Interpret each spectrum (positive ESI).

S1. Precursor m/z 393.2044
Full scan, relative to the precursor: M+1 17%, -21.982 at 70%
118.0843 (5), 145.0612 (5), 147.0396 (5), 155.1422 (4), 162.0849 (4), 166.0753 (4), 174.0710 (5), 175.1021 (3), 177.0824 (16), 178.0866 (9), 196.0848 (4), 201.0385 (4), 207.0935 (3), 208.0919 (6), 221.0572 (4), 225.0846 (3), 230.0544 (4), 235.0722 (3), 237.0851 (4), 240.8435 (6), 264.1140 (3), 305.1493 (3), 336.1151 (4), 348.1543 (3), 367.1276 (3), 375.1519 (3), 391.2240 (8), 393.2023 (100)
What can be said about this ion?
By mass alone: 155.1422 C10H19O+, 118.0843 C5H12NO2+. Observed at 361 s. CE 29.

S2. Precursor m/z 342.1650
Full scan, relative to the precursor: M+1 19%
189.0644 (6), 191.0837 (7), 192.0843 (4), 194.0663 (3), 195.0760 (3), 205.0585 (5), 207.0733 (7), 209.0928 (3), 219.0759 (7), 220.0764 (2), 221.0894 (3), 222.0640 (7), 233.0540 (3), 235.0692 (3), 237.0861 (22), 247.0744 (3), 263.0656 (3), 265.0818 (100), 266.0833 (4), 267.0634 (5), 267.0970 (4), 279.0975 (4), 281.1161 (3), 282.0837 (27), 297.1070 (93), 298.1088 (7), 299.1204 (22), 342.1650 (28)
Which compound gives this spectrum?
Losses from the precursor: C2H7N to 297.1070. Tentative formulas, best first: C13H29NO7P+, score 0.40. Observed at 366 s. CE 25.

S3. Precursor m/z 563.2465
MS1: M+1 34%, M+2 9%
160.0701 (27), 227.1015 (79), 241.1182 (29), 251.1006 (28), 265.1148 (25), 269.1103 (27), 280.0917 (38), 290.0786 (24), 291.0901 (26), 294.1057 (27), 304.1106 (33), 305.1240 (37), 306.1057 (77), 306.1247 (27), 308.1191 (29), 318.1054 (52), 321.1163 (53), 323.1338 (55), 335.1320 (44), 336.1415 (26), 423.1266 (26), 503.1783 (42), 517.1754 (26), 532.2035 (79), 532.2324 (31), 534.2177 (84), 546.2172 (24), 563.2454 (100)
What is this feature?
Losses from the precursor: NH3 to 546.2172, CH5N to 532.2035. Tentative formulas, best first: C30H35N4O7+, score 0.21. Observed at 367 s. CE 42.6.

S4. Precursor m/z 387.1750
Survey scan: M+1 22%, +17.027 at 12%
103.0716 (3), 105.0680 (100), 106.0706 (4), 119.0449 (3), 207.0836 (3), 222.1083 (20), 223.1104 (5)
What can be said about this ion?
[M+H]+ of C22H26O6; best candidate, uncertain: Cc1ccc(C2OC3COC(c4ccc(C)cc4)OC3C(C(O)CO)O2)cc1. A better scan would help confirm this. Observed at 367 s. CE 29.
Ranked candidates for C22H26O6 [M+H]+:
- Cc1ccc(C2OC3COC(c4ccc(C)cc4)OC3C(C(O)CO)O2)cc1 (0.51)
- Cc1ccc(C2OCC(C(O)C(O)C3COC(c4ccc(C)cc4)O3)O2)cc1 (0.03)
- none of these (0.46)
Fragment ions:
- 105.0680 = C8H9+

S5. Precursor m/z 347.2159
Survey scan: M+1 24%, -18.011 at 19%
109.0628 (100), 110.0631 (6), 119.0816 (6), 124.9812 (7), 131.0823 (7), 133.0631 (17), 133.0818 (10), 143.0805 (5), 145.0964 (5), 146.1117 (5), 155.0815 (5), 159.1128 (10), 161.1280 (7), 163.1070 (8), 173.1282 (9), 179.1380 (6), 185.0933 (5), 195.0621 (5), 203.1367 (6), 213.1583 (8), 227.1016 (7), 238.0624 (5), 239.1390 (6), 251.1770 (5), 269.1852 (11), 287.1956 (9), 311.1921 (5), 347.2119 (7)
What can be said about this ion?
Best ion formula, uncertain: C19H32NaO4+. Another ion of the same compound would help confirm this. Observed at 373 s. CE 25.

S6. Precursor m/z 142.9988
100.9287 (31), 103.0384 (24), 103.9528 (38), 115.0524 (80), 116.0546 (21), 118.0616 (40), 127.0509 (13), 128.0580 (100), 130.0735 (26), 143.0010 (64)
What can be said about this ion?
No annotation. Observed at 373 s. CE 9.

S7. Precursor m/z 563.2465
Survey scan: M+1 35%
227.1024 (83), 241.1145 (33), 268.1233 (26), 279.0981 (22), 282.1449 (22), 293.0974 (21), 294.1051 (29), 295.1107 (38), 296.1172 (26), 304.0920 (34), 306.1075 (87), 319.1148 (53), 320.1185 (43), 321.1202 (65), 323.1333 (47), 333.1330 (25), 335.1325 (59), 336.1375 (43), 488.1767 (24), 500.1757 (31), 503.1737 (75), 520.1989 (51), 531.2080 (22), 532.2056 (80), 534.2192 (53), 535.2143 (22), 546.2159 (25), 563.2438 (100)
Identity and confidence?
Losses from the precursor: C2H4 to 535.2143, CH5N to 532.2056. Observed at 377 s. CE 42.6.

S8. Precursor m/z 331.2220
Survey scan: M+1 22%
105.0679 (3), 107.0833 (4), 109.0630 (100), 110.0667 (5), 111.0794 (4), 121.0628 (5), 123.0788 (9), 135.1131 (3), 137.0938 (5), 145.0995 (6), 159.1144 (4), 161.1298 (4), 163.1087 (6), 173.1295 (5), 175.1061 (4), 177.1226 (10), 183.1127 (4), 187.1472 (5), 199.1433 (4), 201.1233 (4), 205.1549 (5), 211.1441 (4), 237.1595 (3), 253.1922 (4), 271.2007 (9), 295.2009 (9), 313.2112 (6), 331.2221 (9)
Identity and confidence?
Tentative formulas, best first: C19H32NaO3+, score 0.45; C16H31N2O5+, score 0.11. Observed at 380 s. CE 24.

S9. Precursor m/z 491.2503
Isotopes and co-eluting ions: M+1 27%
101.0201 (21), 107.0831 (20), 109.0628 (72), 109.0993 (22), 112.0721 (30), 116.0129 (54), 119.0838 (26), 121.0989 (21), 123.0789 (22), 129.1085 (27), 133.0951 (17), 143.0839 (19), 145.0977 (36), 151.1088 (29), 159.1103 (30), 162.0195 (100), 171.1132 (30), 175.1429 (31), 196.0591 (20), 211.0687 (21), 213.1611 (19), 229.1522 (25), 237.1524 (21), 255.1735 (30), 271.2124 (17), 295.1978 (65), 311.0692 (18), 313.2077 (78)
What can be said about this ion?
By mass alone: 143.0839 C11H11+, 119.0838 C9H11+. Observed at 380 s. CE 37.

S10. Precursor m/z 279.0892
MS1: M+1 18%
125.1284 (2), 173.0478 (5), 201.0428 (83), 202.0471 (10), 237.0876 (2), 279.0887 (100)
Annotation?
Losses from the precursor: C6H6 to 201.0428. Tentative formulas, best first: C12H15N4O2S+, score 0.43. Observed at 383 s. CE 20.

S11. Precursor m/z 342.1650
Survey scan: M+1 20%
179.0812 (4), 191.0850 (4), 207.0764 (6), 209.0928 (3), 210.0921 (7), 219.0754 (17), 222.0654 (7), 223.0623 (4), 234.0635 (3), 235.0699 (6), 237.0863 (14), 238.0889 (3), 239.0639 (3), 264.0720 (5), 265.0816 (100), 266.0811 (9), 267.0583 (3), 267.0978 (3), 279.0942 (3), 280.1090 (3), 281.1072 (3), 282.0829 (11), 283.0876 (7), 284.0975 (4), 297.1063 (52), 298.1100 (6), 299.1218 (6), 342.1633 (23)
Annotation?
Losses from the precursor: C2H7N to 297.1063. Tentative formulas, best first: C13H29NO7P+, score 0.44. Observed at 386 s. CE 25.

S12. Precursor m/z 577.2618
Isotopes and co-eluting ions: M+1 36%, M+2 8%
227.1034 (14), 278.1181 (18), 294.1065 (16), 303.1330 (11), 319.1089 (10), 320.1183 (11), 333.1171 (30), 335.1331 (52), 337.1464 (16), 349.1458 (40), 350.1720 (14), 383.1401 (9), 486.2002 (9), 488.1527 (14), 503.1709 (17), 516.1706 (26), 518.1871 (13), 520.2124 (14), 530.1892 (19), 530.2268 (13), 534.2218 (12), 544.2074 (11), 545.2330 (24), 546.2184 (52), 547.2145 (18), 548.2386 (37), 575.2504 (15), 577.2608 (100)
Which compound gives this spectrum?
Losses from the precursor: CH5N to 546.2184, CH4O to 545.2330, C3H9N to 518.1871, C3H9NO2 to 486.2002. Observed at 386 s. CE 44.

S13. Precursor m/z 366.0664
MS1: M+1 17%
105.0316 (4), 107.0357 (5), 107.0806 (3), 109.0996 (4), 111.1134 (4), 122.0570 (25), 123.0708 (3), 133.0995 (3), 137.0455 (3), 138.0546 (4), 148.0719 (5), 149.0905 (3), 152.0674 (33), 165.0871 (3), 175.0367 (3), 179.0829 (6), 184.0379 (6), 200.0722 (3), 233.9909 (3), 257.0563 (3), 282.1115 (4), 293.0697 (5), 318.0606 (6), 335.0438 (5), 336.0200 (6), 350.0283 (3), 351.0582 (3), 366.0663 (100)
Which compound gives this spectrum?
By mass alone: 149.0905 C5H13N2O3+, 138.0546 C7H8NO2+, 133.0995 C10H13+, 109.0996 C8H13+, 107.0806 C3H11N2O2+. Observed at 390 s. CE 27.

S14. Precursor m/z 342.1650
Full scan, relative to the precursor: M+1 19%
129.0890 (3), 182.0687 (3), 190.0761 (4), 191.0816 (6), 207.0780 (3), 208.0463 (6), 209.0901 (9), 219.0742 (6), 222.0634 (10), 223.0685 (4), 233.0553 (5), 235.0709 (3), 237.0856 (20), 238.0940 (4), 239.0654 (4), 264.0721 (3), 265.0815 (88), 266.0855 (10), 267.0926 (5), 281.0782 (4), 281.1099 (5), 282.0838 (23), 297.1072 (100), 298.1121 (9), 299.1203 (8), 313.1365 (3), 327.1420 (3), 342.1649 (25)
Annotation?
Losses from the precursor: C2H7N to 297.1072. Tentative formulas, best first: C13H29NO7P+, score 0.35. Observed at 395 s. CE 25.

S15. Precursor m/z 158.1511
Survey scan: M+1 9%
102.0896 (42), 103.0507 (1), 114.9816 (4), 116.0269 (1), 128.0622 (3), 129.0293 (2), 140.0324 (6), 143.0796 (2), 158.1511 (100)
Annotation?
Losses from the precursor: C4H8 to 102.0896. Observed at 395 s. CE 10.

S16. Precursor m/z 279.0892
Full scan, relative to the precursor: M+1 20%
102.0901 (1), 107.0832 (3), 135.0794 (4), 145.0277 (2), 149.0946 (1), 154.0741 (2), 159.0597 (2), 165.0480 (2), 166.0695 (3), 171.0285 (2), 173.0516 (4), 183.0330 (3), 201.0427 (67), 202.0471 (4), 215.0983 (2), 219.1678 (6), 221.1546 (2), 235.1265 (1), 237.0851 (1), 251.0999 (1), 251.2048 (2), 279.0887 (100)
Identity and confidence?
Losses from the precursor: C6H6 to 201.0427. Tentative formulas, best first: C12H15N4O2S+, score 0.17. Observed at 396 s. CE 20.

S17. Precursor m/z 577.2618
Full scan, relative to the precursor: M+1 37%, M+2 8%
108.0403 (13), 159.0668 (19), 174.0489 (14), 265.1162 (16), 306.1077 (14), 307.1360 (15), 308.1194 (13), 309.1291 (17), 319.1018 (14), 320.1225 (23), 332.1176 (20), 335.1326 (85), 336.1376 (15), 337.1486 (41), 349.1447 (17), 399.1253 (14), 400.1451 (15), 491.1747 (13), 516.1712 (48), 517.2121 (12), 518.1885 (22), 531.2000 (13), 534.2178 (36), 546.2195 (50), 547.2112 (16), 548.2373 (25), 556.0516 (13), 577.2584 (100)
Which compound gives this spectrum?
Losses from the precursor: CH5N to 546.2195, C3H9N to 518.1885. Observed at 396 s. CE 44.

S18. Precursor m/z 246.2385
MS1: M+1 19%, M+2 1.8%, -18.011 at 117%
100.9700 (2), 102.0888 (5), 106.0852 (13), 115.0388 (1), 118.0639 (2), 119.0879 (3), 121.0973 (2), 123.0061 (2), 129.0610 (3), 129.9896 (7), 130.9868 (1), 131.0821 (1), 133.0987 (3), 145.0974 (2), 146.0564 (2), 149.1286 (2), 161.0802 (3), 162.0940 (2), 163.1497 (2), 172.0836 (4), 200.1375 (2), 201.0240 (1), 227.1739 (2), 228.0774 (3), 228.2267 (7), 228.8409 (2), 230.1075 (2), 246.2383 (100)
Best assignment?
Losses from the precursor: H2O to 228.2267. Observed at 400 s. CE 17.

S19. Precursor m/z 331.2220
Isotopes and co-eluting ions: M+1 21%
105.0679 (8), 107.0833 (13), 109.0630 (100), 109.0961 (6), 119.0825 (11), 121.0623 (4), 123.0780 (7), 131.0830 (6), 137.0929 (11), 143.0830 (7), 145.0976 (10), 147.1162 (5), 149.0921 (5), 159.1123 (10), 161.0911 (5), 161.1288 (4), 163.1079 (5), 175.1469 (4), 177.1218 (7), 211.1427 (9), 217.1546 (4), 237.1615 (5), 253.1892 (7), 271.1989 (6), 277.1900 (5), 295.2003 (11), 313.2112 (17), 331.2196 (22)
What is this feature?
Losses from the precursor: H2O to 313.2112, 2 H2O to 295.2003. Tentative formulas, best first: C19H32NaO3+, score 0.27; C16H31N2O5+, score 0.11. Observed at 402 s. CE 24.

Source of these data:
Sample origin: Homo sapiens
Acquired on: Agilent 6550 QTOF
Run details: method: RPLC positive mode; material: follicular fluid; clinical group: unexplained infertility; sample source: Follicular fluid; fertility status: UI
Title: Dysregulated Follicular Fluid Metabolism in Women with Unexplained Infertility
